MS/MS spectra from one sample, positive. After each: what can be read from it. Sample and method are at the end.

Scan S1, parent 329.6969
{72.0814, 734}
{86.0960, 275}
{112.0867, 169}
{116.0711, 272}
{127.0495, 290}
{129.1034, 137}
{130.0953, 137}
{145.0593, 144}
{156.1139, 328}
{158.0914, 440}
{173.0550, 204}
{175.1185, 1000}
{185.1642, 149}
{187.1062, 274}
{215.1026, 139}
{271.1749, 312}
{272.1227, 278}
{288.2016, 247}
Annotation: By mass alone: 129.1034 C6H13N2O+, 116.0711 C5H10NO2+, 86.0960 C5H12N+, 72.0814 C4H10N+. Possible markers: 86.0960 (leucine or isoleucine immonium). RT = 172 s

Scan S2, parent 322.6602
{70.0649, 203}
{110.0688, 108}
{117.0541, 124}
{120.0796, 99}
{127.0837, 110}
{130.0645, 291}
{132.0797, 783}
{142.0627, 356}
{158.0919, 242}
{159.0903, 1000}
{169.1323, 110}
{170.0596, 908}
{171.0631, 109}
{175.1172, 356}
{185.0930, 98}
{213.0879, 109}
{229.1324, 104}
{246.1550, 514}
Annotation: By mass alone: 117.0541 C5H9O3+, 70.0649 C4H8N+. Possible markers: 70.0649 (proline immonium). RT = 173 s

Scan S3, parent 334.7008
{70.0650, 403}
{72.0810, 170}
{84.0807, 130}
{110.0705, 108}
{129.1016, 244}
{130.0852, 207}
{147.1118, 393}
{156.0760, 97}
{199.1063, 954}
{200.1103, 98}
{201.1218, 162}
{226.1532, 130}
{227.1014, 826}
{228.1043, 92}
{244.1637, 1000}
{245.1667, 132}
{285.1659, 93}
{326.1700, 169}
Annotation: By mass alone: 84.0807 C5H10N+, 72.0810 C4H10N+, 70.0650 C4H8N+. Possible markers: 70.0650 (proline immonium). RT = 175 s

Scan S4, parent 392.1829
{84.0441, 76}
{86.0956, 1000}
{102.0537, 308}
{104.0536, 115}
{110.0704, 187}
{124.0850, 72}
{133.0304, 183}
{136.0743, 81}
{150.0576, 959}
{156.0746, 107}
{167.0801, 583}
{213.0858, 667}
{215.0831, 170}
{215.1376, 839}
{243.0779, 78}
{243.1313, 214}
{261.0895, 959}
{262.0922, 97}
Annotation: [M+H]+ of C16H29N3O6S; a weak lead is Ile-Met-Glu, CCC(C)C(N)C(=O)NC(CCSC)C(=O)NC(CCC(=O)O)C(=O)O or something close to it. Confidence 0.51. RT = 176 s

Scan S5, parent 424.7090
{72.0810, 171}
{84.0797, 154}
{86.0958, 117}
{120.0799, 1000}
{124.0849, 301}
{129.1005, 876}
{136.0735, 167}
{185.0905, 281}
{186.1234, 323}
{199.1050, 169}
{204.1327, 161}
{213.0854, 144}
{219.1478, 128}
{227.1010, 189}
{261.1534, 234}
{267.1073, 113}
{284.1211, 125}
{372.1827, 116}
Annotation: By mass alone: 86.0958 C5H12N+, 84.0797 C5H10N+, 72.0810 C4H10N+. Possible markers: 84.0797 (lysine or pipecolate immonium). RT = 177 s

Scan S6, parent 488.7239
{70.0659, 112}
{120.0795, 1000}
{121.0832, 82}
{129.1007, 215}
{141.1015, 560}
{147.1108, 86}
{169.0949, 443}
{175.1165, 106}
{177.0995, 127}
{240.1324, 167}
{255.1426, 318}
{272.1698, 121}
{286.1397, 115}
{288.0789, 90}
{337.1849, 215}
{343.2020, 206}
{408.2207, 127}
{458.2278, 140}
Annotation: By mass alone: 70.0659 C4H8N+. RT = 179 s

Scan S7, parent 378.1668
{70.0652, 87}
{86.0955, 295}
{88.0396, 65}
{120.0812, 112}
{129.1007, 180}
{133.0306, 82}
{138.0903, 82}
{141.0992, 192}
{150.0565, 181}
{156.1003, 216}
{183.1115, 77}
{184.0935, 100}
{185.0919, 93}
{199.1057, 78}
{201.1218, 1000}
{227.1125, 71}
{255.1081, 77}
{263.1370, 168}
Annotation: Assigned ions: 201.1218 C9H17N2O3+, 86.0955 C5H12N+. Ion C15H28N3O6S+, likely [M+H]+ of C15H27N3O6S; structure open. Confidence 0.94. RT = 179 s.
Possible structures for C15H27N3O6S [M+H]+ (probability): Asp-Leu-Met, CSCCC(NC(=O)C(CC(C)C)NC(=O)C(N)CC(=O)O)C(=O)O, p=0.06; Asp-Ile-Met, CCC(C)C(NC(=O)C(N)CC(=O)O)C(=O)NC(CCSC)C(=O)O, p=0.06; not listed, p=0.88

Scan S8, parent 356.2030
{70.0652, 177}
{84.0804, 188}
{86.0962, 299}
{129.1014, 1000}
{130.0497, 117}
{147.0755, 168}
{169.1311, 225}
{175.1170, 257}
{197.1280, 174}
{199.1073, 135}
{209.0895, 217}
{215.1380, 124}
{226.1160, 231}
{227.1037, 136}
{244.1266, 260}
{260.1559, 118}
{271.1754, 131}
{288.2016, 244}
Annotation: By mass alone: 130.0497 C5H8NO3+, 86.0962 C5H12N+, 84.0804 C5H10N+, 70.0652 C4H8N+. Possible markers: 86.0962 (leucine or isoleucine immonium), 84.0804 (lysine or pipecolate immonium), 70.0652 (proline immonium). RT = 180 s

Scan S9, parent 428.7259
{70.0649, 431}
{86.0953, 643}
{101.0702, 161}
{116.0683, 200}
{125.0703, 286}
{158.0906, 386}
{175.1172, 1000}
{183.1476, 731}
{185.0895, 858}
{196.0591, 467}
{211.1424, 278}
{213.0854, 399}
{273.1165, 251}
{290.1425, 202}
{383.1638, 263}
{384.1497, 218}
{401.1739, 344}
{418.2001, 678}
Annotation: By mass alone: 101.0702 C4H9N2O+, 86.0953 C5H12N+, 70.0649 C4H8N+. Possible markers: 86.0953 (leucine or isoleucine immonium), 70.0649 (proline immonium). RT = 180 s

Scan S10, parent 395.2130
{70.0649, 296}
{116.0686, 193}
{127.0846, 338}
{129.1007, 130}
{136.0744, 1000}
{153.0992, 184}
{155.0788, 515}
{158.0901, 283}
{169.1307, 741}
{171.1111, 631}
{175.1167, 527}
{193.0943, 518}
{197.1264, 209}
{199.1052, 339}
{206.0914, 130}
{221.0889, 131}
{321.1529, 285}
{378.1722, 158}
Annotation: By mass alone: 70.0649 C4H8N+. Possible markers: 70.0649 (proline immonium). RT = 180 s

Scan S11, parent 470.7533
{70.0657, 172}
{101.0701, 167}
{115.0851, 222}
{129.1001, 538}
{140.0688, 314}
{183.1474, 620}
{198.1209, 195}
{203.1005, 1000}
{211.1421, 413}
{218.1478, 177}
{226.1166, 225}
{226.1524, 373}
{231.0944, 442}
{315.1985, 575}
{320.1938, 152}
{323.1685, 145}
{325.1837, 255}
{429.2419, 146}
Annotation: By mass alone: 115.0851 C5H11N2O+, 101.0701 C4H9N2O+, 70.0657 C4H8N+. Possible markers: 70.0657 (proline immonium). RT = 182 s

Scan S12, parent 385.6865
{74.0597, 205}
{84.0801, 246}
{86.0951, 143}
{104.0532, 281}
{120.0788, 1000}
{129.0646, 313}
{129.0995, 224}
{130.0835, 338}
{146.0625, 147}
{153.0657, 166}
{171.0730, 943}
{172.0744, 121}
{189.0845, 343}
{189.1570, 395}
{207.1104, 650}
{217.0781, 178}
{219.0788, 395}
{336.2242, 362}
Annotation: By mass alone: 86.0951 C5H12N+, 84.0801 C5H10N+, 74.0597 C3H8NO+. Possible markers: 84.0801 (lysine or pipecolate immonium). RT = 183 s

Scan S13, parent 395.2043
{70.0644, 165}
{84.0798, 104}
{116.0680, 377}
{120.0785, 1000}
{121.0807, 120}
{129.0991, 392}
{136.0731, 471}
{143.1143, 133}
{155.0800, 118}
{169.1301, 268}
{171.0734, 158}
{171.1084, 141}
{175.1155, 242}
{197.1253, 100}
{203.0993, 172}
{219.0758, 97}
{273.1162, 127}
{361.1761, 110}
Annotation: By mass alone: 84.0798 C5H10N+, 70.0644 C4H8N+. Possible markers: 70.0644 (proline immonium). RT = 187 s

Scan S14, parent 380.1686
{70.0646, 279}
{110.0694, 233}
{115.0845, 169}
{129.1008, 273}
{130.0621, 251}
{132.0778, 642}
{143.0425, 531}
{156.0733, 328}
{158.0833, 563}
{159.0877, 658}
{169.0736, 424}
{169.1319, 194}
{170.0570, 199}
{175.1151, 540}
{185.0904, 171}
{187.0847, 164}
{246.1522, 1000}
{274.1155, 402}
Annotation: By mass alone: 70.0646 C4H8N+. Possible markers: 70.0646 (proline immonium). RT = 187 s

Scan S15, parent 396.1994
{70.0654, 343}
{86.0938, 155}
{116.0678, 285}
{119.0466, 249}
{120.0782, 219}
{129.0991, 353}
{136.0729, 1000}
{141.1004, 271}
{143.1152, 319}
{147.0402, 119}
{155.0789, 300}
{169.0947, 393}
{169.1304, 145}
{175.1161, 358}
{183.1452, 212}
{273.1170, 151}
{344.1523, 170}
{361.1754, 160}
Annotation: By mass alone: 70.0654 C4H8N+. Possible markers: 70.0654 (proline immonium). RT = 189 s

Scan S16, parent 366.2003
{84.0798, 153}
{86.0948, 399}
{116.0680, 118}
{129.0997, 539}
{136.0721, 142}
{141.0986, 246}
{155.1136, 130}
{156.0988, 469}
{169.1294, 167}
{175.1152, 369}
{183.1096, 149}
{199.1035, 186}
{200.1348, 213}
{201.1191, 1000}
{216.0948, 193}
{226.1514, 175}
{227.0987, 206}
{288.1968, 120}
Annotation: Peaks explained: 86.0948 C5H12N+, 84.0798 C5H10N+. Best ion formula, uncertain: C18H28N3O5+. RT = 190 s

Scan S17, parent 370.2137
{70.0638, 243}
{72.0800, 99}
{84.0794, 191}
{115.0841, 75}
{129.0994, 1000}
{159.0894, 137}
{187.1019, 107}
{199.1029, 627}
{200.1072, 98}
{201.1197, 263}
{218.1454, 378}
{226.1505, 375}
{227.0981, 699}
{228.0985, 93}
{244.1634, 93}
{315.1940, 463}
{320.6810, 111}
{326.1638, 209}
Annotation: By mass alone: 84.0794 C5H10N+, 72.0800 C4H10N+, 70.0638 C4H8N+. Possible markers: 84.0794 (lysine or pipecolate immonium), 70.0638 (proline immonium). RT = 191 s

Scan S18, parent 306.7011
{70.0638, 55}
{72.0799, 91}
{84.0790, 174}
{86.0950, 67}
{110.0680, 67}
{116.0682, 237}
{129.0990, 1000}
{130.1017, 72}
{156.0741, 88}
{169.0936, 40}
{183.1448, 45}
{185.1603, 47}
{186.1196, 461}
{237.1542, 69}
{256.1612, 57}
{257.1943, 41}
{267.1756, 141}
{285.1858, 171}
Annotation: By mass alone: 86.0950 C5H12N+, 72.0799 C4H10N+, 70.0638 C4H8N+. RT = 192 s

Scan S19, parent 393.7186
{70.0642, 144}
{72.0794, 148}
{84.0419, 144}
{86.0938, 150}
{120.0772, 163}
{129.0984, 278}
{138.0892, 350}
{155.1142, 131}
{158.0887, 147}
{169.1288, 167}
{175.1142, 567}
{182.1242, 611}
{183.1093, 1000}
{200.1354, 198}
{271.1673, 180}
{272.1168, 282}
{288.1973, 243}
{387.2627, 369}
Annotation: By mass alone: 72.0794 C4H10N+, 70.0642 C4H8N+. RT = 192 s

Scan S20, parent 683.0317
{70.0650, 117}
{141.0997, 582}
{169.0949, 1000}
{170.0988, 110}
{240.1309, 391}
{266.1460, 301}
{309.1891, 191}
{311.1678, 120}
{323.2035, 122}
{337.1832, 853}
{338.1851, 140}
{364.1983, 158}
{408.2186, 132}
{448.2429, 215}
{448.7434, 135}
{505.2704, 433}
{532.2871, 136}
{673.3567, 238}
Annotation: By mass alone: 70.0650 C4H8N+. RT = 195 s

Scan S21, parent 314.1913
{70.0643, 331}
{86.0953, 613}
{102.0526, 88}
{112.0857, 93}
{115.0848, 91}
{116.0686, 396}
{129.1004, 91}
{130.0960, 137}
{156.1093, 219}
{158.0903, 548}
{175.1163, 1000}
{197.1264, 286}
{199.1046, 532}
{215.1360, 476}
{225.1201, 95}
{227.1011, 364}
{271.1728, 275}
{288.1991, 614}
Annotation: By mass alone: 130.0960 C5H12N3O+, 115.0848 C5H11N2O+, 86.0953 C5H12N+, 70.0643 C4H8N+. Possible markers: 86.0953 (leucine or isoleucine immonium), 70.0643 (proline immonium). RT = 195 s

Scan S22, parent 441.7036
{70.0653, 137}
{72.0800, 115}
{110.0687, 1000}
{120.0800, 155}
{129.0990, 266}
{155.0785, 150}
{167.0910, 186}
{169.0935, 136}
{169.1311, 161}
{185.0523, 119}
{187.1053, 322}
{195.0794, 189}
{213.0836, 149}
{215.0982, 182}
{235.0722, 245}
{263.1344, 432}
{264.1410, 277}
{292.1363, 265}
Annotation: By mass alone: 72.0800 C4H10N+, 70.0653 C4H8N+. RT = 195 s

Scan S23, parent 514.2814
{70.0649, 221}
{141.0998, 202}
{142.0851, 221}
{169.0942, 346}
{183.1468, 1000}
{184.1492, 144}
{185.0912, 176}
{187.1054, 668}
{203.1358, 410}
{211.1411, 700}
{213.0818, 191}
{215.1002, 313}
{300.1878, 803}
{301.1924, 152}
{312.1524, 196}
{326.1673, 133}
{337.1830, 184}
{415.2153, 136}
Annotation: By mass alone: 70.0649 C4H8N+. Possible markers: 70.0649 (proline immonium). RT = 196 s

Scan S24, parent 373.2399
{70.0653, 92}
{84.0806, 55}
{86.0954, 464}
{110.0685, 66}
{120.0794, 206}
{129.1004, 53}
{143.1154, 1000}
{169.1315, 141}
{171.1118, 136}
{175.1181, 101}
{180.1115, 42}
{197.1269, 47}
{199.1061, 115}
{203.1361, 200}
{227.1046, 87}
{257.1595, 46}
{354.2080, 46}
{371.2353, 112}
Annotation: By mass alone: 86.0954 C5H12N+, 84.0806 C5H10N+, 70.0653 C4H8N+. Possible markers: 86.0954 (leucine or isoleucine immonium). RT = 198 s

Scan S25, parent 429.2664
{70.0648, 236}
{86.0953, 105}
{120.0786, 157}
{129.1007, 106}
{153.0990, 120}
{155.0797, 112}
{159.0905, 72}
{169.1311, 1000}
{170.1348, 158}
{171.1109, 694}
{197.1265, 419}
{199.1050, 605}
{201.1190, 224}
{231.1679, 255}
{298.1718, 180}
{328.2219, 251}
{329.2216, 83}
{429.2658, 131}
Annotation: Peaks explained: 199.1050 C4H15N4O5+, 171.1109 C8H15N2O2+. The ion is C20H37N4O6+. Class: Polypeptides. Confidence 1.00. RT = 205 s

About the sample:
Source given for the study: food metagenome
Mass spectrometer: maXis
Preparation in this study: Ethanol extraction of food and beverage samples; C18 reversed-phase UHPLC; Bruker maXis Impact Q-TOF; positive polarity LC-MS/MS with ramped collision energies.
Extract: ethanol
Material: food and beverage
Method: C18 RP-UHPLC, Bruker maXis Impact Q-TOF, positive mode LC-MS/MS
Title: Global Foodomics dataset 3500
Keywords: food
